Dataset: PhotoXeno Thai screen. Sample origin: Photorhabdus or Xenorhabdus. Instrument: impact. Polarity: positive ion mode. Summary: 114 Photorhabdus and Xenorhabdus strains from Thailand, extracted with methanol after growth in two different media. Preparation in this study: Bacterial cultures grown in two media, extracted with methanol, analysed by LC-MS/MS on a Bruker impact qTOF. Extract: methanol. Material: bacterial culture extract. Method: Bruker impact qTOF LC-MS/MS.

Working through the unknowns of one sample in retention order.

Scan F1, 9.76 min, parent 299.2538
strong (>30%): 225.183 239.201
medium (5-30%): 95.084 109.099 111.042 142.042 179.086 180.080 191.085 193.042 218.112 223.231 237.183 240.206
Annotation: Tentative composition C18H35O3+. A better scan would help confirm this.

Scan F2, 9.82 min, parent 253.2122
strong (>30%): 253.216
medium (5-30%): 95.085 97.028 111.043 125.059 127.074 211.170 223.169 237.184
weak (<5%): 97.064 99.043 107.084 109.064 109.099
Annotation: Candidate ion formulas, none certain: C16H29O2+ (score 0.35, explains 97%). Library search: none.

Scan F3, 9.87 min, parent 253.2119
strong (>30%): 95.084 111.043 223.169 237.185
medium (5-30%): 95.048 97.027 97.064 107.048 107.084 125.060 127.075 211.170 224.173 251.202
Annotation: Candidate ion formulas, none certain: C16H29O2+ (score 0.36, explains 97%). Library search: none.

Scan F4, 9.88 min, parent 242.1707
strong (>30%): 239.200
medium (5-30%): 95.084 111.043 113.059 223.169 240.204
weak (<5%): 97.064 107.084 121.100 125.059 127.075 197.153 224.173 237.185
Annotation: Tentative composition C13H24NO3+. May be an in-source fragment. Some main peaks are unassigned, so the spectrum may be mixed.

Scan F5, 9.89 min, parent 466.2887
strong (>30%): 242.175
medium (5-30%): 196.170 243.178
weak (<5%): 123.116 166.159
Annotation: Likely formula C22H44NO7P ([M+H]+, ion C22H45NO7P+). A better scan would help confirm this.
Annotated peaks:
m/z 242.175 C13H24NO3+
m/z 196.170 C12H22NO+

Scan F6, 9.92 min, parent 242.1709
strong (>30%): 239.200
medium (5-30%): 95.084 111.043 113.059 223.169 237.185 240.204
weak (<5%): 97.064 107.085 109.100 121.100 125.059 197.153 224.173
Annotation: Tentative composition C13H24NO3+. May be an in-source fragment. Some main peaks are unassigned, so the spectrum may be mixed.

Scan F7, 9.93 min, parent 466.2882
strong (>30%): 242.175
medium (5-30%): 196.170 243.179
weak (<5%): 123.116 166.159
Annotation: Likely formula C22H44NO7P ([M+H]+, ion C22H45NO7P+). A better scan would help confirm this.
Annotated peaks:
m/z 242.175 C13H24NO3+
m/z 196.170 C12H22NO+

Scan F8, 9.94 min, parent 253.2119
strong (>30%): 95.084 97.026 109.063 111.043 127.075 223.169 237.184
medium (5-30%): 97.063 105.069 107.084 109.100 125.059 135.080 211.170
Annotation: Tentative composition C16H29O2+. A better scan would help confirm this.
Annotated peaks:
m/z 237.184 C15H25O2+
m/z 223.169 C14H23O2+
m/z 211.170 C13H23O2+
m/z 135.080 C9H11O+
m/z 127.075 C7H11O2+
m/z 125.059 C7H9O2+
m/z 111.043 C6H7O2+
m/z 109.100 C8H13+
m/z 109.063 C7H9O+
m/z 107.084 C8H11+
m/z 105.069 C8H9+
m/z 97.063 C6H9O+
m/z 97.026 C5H5O2+
m/z 95.084 C7H11+

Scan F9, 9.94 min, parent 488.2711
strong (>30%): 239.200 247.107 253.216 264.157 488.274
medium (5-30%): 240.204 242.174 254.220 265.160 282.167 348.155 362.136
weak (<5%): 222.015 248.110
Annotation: A weak lead: LPE 17:1, C22H44NO7P, [M+Na]+. A better scan would help confirm this.
Annotated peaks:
m/z 488.274 C22H44NNaO7P+ precursor
m/z 253.216 C16H29O2+
m/z 242.174 C13H24NO3+
m/z 239.200 C15H27O2+

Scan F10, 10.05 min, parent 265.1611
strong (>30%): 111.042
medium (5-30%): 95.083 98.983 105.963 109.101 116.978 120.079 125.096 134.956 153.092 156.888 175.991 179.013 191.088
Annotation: Candidate ion formulas, none certain: C12H25O6+ (score 0.15, explains 40%). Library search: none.

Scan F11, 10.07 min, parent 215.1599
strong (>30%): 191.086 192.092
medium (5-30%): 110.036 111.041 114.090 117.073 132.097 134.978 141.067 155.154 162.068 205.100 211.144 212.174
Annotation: By mass alone: 155.154 C9H19N2+. No confident formula. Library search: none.

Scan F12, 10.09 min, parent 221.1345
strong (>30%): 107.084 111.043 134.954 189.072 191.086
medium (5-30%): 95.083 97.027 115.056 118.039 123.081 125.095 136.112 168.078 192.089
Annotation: No confident formula. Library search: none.

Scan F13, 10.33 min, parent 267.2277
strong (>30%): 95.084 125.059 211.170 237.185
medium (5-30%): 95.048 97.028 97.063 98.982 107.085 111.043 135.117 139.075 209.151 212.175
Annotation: Candidate ion formulas, none certain: C17H31O2+ (score 0.32, explains 92%). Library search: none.

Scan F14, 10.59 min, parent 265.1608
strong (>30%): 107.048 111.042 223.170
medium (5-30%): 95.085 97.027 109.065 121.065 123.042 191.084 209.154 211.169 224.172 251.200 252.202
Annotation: No confident formula. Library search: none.

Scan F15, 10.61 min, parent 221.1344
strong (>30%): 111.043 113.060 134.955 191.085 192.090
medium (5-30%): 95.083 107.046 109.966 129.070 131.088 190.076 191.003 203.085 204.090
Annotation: No confident formula. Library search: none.

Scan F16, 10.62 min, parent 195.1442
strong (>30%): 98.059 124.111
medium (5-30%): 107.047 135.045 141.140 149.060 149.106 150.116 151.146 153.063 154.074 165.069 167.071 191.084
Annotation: No confident formula. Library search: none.

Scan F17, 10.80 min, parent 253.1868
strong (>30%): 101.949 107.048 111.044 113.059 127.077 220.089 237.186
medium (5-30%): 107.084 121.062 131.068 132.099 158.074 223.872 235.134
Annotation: No confident formula. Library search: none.

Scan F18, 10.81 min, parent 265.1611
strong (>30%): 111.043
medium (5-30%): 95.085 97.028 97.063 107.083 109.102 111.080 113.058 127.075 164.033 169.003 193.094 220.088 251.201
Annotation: By mass alone: 109.102 C8H13+. Candidate ion formulas, none certain: C12H25O6+ (score 0.26, explains 59%). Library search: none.

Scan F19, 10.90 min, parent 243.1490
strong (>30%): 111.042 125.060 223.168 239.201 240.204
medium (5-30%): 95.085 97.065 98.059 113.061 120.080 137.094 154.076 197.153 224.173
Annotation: No confident formula. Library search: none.

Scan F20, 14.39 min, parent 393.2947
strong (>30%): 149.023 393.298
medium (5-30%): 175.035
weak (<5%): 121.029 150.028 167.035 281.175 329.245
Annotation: Likely formula C22H42O4 ([M+Na]+, ion C22H42NaO4+).

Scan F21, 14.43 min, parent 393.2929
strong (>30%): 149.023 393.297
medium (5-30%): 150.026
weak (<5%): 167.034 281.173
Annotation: Likely formula C22H42O4 ([M+Na]+, ion C22H42NaO4+).
